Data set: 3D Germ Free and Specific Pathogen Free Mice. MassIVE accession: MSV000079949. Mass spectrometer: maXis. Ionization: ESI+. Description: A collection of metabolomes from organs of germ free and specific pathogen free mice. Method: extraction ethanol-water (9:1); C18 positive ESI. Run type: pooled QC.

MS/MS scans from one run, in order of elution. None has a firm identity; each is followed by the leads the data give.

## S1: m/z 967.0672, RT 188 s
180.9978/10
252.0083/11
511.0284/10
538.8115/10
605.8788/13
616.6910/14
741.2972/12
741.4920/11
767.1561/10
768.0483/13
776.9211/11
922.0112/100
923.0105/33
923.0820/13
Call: Precursor loses CO2 to 923.0820, C2H7N to 922.0112. Formula: undetermined. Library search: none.

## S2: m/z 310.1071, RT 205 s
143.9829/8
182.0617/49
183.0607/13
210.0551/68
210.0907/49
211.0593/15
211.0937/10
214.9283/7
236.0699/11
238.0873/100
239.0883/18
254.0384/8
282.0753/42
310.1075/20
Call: Precursor loses C2H4 to 282.0753. Formula: undetermined. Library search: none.

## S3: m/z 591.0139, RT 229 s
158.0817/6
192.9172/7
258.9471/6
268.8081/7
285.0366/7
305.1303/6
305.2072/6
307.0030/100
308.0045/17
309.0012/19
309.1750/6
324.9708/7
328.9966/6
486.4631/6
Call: Ion formula C20H18Cl2N8NaO4S2+; adduct and structure open. A better scan would help confirm this.

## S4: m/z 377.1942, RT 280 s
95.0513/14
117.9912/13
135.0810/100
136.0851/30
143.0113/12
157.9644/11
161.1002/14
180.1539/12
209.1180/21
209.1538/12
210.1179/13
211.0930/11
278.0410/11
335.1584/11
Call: Best ion formula, uncertain: C21H29O6+. Much of the strong signal is not assigned to this ion.

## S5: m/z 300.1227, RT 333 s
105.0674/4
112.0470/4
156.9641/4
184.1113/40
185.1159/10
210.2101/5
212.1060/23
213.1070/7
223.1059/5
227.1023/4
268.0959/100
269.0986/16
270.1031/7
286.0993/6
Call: Precursor loses CH4O to 268.0959. Candidate ion formulas, none certain: C17H18NO4+, score 0.44. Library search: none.

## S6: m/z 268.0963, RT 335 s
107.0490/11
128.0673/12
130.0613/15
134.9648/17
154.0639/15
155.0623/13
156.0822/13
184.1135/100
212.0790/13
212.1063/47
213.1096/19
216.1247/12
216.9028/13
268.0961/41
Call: Best ion formula, uncertain: C16H14NO3+.

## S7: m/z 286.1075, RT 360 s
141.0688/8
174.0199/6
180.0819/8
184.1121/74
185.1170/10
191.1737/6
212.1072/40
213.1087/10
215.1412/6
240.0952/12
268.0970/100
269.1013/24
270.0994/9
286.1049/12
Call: [M+H]+ of C16H15NO4, probably Coumarin 343, O=C(O)c1cc2cc3c4c(c2oc1=O)CCCN4CCC3. Class: Coumarins and derivatives. A better scan would help confirm this. Estimated probability 0.79.
Candidates for C16H15NO4 [M+H]+, with the chance of each: Coumarin 343, O=C(O)c1cc2cc3c4c(c2oc1=O)CCCN4CCC3, p=0.79; not listed, p=0.21
Peak formulas, by exact mass: 184.1121 C13H14N+; 212.1072 C14H14NO+ (loss of C2H2O3); 268.0970 C16H14NO3+ (loss of H2O); 286.1049 precursor

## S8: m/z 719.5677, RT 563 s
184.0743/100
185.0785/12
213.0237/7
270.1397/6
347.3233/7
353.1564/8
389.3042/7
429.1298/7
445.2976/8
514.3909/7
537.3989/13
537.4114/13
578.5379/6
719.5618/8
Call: Best ion formula, uncertain: C39H80N2O7P+. Estimated probability 0.57.
Peak formulas, by exact mass: 184.0743 C5H15NO4P+; 389.3042 C25H41O3+; 719.5618 precursor

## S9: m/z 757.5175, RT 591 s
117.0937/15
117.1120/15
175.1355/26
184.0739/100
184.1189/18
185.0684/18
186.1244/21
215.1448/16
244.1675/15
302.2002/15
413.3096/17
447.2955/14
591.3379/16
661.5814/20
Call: Formula: undetermined. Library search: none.

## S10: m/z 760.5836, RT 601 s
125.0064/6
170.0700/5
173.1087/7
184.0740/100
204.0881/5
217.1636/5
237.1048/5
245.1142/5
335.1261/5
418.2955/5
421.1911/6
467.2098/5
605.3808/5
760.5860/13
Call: Probably PC 34:1, C42H82NO8P, as [M+H]+. Estimated probability 0.74.
Peak formulas, by exact mass: 184.0740 C5H15NO4P+; 245.1142 C8H22O6P+; 418.2955 C25H40NO4+; 760.5860 precursor

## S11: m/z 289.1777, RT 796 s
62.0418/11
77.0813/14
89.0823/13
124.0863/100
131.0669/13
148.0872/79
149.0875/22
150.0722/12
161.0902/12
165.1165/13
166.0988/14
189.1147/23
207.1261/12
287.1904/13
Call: By mass alone: 124.0863 C6H10N3+. Formula: undetermined. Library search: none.
